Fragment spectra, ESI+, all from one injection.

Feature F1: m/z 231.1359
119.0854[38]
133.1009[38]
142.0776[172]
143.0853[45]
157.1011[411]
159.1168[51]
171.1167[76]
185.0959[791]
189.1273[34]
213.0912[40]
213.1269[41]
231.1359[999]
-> Tentative composition C13H20NaO2+. This ion alone may not settle the call. RT 5.2 min.

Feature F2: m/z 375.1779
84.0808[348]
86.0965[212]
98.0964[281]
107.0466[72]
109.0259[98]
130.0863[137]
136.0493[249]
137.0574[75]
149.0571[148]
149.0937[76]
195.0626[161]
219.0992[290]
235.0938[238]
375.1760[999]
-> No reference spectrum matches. Formula: undetermined. By mass alone: 130.0863 C6H12NO2+, 98.0964 C6H12N+, 86.0965 C5H12N+, 84.0808 C5H10N+. Commonly read as 86.0965 (leucine or isoleucine immonium), 84.0808 (lysine or pipecolate immonium), though other structures fit. RT 5.3 min.

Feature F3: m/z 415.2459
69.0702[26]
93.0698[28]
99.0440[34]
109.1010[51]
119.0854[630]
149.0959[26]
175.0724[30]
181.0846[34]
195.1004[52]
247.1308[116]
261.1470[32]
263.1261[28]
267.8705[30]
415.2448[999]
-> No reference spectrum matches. Formula: undetermined. By mass alone: 119.0854 C9H11+, 109.1010 C8H13+, 99.0440 C5H7O2+. RT 6.0 min.

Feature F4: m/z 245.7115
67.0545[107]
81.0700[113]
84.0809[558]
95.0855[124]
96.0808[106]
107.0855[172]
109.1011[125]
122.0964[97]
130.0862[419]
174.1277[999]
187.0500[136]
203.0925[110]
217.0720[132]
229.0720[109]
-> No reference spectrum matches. Formula: undetermined. RT 5.5 min.

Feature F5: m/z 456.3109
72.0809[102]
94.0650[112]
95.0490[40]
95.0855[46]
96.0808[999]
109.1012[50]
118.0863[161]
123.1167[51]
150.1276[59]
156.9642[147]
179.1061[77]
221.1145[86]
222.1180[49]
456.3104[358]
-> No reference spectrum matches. Formula candidates: C28H42NO4+, score 0.80. If right, neutral C28H41NO4, [M+H]+. Under C28H42NO4+: assigned ions: 179.1061 C11H15O2+, 150.1276 C10H16N+, 123.1167 C9H15+, 118.0863 C5H12NO2+, 109.1012 C8H13+, 96.0808 C6H10N+, 95.0855 C7H11+, 95.0490 C6H7O+, 94.0650 C6H8N+, 72.0809 C4H10N+. RT 5.6 min.

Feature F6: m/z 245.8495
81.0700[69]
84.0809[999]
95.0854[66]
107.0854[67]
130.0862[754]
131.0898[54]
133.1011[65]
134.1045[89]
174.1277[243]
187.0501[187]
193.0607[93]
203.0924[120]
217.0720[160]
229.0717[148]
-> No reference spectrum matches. Formula: undetermined. RT 5.8 min.

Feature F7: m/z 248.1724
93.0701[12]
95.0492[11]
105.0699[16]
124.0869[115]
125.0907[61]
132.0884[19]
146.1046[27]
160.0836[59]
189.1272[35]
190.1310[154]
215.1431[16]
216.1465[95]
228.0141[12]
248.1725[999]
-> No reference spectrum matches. Formula: undetermined. Neutral losses: CH4O to 216.1465. By mass alone: 124.0869 C6H10N3+, 95.0492 C6H7O+, 93.0701 C7H9+. RT 6.1 min.

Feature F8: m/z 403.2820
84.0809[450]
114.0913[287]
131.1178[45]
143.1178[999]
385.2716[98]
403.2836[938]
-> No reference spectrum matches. Formula candidates: C21H35N6O2+, score 0.49. By mass alone: 143.1178 C7H15N2O+, 114.0913 C6H12NO+, 84.0809 C5H10N+. Commonly read as 84.0809 (lysine or pipecolate immonium), though other structures fit. RT 5.7 min.

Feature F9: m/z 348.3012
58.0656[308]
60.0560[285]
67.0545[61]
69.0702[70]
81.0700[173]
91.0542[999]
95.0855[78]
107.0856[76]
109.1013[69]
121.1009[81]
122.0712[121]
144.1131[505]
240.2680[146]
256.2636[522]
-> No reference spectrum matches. Formula candidates: C21H38N3O+, score 0.39. By mass alone: 144.1131 C6H14N3O+, 122.0712 C6H8N3+, 121.1009 C9H13+, 109.1013 C8H13+, 107.0856 C8H11+, 95.0855 C7H11+, 91.0542 C7H7+, 81.0700 C6H9+, 69.0702 C5H9+, 67.0545 C5H7+, 58.0656 C3H8N+. Commonly read as 91.0542 (benzyl or tropylium), though other structures fit. RT 5.4 min.

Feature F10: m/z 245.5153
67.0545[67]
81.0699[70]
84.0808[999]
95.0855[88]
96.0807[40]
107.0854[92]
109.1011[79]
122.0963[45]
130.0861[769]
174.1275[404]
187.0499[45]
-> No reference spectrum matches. Formula: undetermined. RT 6.1 min.

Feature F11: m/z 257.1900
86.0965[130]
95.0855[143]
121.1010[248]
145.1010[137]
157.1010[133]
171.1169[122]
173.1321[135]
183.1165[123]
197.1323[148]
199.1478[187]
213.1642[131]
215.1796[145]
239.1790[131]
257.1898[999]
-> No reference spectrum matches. Formula: undetermined. Neutral losses: H2O to 239.1790, C2H2O to 215.1796. By mass alone: 173.1321 C13H17+, 171.1169 C13H15+, 157.1010 C12H13+, 145.1010 C11H13+, 121.1010 C9H13+, 95.0855 C7H11+. RT 6.0 min.

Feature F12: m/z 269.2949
59.0608[596] = C2H7N2+
269.2948[999] = C17H37N2+ precursor
-> Tentative composition C17H37N2+. This ion alone may not settle the call. RT 6.1 min.

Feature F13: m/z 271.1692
69.0701[95] = C5H9+
81.0700[98] = C6H9+
95.0491[126] = C6H7O+
100.1120[613]
121.0648[144] = C8H9O+
121.1010[156] = C9H13+
133.1013[106] = C10H13+
143.0851[95] = C11H11+
145.1011[120] = C11H13+
146.1176[284]
149.0960[501] = C10H13O+
159.1173[111] = C12H15+
215.1065[117] = C14H15O2+ loss of C4H8
271.1689[999] = C18H23O2+ precursor
-> The ion is C18H23O2+. RT 5.8 min.

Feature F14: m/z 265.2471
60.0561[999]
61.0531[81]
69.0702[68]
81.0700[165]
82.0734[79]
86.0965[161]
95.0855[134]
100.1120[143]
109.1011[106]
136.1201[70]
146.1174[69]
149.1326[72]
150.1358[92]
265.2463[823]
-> Likely formula C16H29N3 ([M+H]+, ion C16H30N3+). What was isolated is the M+1 isotope of that ion. RT 5.3 min.

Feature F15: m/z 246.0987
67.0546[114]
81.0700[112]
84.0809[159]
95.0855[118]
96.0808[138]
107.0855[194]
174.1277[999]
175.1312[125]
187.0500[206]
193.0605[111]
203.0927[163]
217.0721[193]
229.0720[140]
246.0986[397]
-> Likely formula C11H11N5O2 ([M+H]+, ion C11H12N5O2+). RT 5.4 min.

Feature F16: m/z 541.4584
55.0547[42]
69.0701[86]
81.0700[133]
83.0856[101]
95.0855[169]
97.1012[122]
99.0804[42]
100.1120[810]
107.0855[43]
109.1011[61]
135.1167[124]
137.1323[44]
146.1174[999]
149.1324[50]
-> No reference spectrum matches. Formula candidates: C31H61N2O5+, score 0.31. By mass alone: 146.1174 C7H16NO2+, 135.1167 C10H15+, 109.1011 C8H13+, 100.1120 C6H14N+, 97.1012 C7H13+, 95.0855 C7H11+, 83.0856 C6H11+, 81.0700 C6H9+, 69.0701 C5H9+. RT 5.2 min.

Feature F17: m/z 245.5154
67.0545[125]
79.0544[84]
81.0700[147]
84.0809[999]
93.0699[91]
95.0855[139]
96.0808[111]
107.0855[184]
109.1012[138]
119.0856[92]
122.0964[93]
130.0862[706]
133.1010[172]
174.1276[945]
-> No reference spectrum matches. Formula: undetermined. RT 5.7 min.

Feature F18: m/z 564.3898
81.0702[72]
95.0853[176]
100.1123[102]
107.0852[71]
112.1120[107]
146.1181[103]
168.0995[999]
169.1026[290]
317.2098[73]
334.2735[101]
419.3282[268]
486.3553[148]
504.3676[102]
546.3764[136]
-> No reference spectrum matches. Formula: undetermined. Neutral losses: C2H4O2 to 504.3676. By mass alone: 112.1120 C7H14N+, 107.0852 C8H11+, 100.1123 C6H14N+, 95.0853 C7H11+, 81.0702 C6H9+. RT 5.5 min.

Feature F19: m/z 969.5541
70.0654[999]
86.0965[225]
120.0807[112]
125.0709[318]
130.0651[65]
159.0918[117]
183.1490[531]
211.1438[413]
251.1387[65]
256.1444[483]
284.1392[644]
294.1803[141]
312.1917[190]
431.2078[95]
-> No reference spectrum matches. Formula: undetermined. By mass alone: 159.0918 C10H11N2+, 130.0651 C9H8N+, 125.0709 C6H9N2O+, 120.0807 C8H10N+, 86.0965 C5H12N+, 70.0654 C4H8N+. Commonly read as 86.0965 (leucine or isoleucine immonium), 70.0654 (proline immonium), though other structures fit. RT 5.8 min.

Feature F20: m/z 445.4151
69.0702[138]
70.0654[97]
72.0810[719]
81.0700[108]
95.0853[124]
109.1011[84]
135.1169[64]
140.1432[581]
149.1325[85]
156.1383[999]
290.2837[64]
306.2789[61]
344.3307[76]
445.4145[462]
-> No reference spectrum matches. Formula candidates: C29H53N2O+, score 0.78. If right, neutral C29H52N2O, [M+H]+. Under C29H53N2O+: peaks explained: 344.3307 C24H42N+, 306.2789 C20H36NO+, 290.2837 C20H36N+, 156.1383 C9H18NO+, 149.1325 C11H17+, 140.1432 C9H18N+, 135.1169 C10H15+, 109.1011 C8H13+, 95.0853 C7H11+, 81.0700 C6H9+, 72.0810 C4H10N+, 70.0654 C4H8N+, 69.0702 C5H9+. RT 5.3 min.

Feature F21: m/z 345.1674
80.0234[112]
92.9947[54] = C3H2NaO2+
93.0310[51] = C4H6NaO+
94.0388[43]
107.0467[46] = C5H8NaO+
136.0495[162]
149.0573[33] = C7H10NaO2+
149.0941[30] = C8H14NaO+
150.1013[54]
165.0888[22] = C8H14NaO2+
177.0522[25] = C8H10NaO3+
191.1042[53] = C10H16NaO2+
205.0836[55] = C10H14NaO3+
345.1672[999] = C18H26NaO5+ precursor
-> Likely formula C18H26O5 ([M+Na]+, ion C18H26NaO5+). RT 5.5 min.

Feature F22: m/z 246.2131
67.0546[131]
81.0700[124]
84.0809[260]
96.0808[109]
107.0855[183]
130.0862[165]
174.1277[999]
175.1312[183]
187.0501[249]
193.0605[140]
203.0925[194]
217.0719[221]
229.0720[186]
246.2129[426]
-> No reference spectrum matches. Formula: undetermined. RT 5.6 min.

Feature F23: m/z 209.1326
81.0700[28] = C6H9+
93.0702[26] = C7H9+
95.0855[31] = C7H11+
107.0856[30] = C8H11+
121.1010[27] = C9H13+ loss of C7H4
123.1171[26]
135.0804[26]
150.0654[38]
165.1274[64]
167.0854[84] = C13H11+ loss of C3H6
179.0855[146] = C14H11+ loss of C2H6
181.1009[42] = C14H13+ loss of C2H4
194.1089[215] = C15H14+•
209.1328[999] = C16H17+ precursor
-> Tentative composition C16H17+. RT 6.0 min.

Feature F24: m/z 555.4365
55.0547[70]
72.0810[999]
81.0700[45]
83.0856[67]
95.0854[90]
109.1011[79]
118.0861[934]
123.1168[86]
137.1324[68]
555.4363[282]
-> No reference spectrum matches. Formula candidates: C31H59N2O6+, score 0.78. Under C31H59N2O6+: peaks explained: 137.1324 C10H17+, 123.1168 C9H15+, 118.0861 C5H12NO2+, 109.1011 C8H13+, 95.0854 C7H11+, 83.0856 C6H11+, 81.0700 C6H9+, 72.0810 C4H10N+, 55.0547 C4H7+. RT 5.7 min.

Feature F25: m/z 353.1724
81.0699[129] = C6H9+
93.0696[73] = C7H9+
95.0854[85] = C7H11+
105.0697[84] = C8H9+
107.0856[91] = C8H11+
119.0854[104] = C9H11+
133.1010[70] = C10H13+
135.0804[68] = C9H11O+
145.1009[74] = C11H13+
165.0906[230] = C10H13O2+
201.1273[182] = C14H17O+
203.1055[83] = C13H15O2+
295.1683[61] = C20H23O2+ loss of H3NaO2
353.1718[999] = C20H26NaO4+ precursor
-> Tentative composition C20H26NaO4+. RT 6.1 min.

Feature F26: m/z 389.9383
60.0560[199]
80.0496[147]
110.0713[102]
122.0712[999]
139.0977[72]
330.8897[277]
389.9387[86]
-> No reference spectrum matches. Formula candidates: C11H9BrN3O6S+, score 0.10. By mass alone: 139.0977 C6H11N4+, 122.0712 C6H8N3+, 110.0713 C5H8N3+, 80.0496 C5H6N+. RT 5.3 min.

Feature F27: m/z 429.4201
69.0702[191] = C5H9+ from *CC=C(C)C
70.0654[70] = C4H8N+
72.0810[666] = C4H10N+
81.0700[74] = C6H9+
95.0855[72] = C7H11+
107.0854[43] = C8H11+
109.1012[71] = C8H13+
118.0861[50]
140.1433[999] = C9H18N+ from *CCCCNCC=C(C)C
149.1326[69] = C11H17+
221.1151[41]
344.3315[64] = C24H42N+ from *CCCCN(CC=C(C)C)CC1C(C)=CCC2C(C)(C)CCCC12C
429.4203[263] = C29H53N2+ precursor
-> Likely CC(C)=CCNCCCCN(CC=C(C)C)CC1C(C)=CCC2C(C)(C)CCCC12C (C29H52N2, [M+H]+). RT 5.9 min.
Structure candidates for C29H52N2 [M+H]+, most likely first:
- CC(C)=CCNCCCCN(CC=C(C)C)CC1C(C)=CCC2C(C)(C)CCCC12C: 0.70
- not listed: 0.30

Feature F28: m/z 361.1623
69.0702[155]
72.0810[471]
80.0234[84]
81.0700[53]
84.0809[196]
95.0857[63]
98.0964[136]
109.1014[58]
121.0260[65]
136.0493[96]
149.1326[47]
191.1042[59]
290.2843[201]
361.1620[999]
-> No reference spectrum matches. Formula: undetermined. By mass alone: 149.1326 C11H17+, 109.1014 C8H13+, 98.0964 C6H12N+, 95.0857 C7H11+, 84.0809 C5H10N+, 81.0700 C6H9+, 72.0810 C4H10N+, 69.0702 C5H9+. Commonly read as 84.0809 (lysine or pipecolate immonium), though other structures fit. RT 5.5 min.

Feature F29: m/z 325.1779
69.0702[111] = C5H9+
81.0700[115] = C6H9+
83.0856[78] = C6H11+
93.0698[86] = C7H9+
95.0854[118] = C7H11+
107.0857[66] = C8H11+
109.1012[74] = C8H13+
121.1012[86] = C9H13+
133.1012[105] = C10H13+
157.1011[95] = C12H13+
169.1008[68] = C13H13+
223.1487[66] = C17H19+
267.2110[84]
325.1774[999] = C19H26NaO3+ precursor
-> Likely formula C19H26O3 ([M+Na]+, ion C19H26NaO3+). This ion alone may not settle the call. RT 6.0 min.

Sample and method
Source given for the study: environmental samples
Instrument: Q Exactive
Preparation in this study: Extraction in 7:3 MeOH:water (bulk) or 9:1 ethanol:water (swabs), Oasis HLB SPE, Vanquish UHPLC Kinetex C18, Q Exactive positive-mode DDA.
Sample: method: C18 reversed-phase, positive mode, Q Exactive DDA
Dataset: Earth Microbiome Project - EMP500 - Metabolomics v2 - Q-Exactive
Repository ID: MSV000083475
